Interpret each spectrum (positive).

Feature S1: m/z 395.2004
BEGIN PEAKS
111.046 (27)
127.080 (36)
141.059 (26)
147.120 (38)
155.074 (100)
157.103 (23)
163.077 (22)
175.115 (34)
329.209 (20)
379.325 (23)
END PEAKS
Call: Low-mass fragments fit 111.046 C6H7O2+. No confident formula. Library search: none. Retention time: 555 s.

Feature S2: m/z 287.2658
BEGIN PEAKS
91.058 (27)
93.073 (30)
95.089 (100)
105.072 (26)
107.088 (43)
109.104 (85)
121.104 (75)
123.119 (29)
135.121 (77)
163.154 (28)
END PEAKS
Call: No confident formula. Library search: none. Retention time: 545 s.

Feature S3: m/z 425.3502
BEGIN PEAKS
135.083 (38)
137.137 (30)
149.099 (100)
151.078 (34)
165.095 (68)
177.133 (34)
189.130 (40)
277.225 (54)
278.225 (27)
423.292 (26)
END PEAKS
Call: No confident formula. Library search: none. Retention time: 555 s.

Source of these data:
Sample origin: Homo sapiens
MS platform: maXis
Study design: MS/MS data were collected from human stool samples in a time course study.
Material: stool
Method: maXis instrument, MS/MS
Title: Human Stool Study from Human Stool
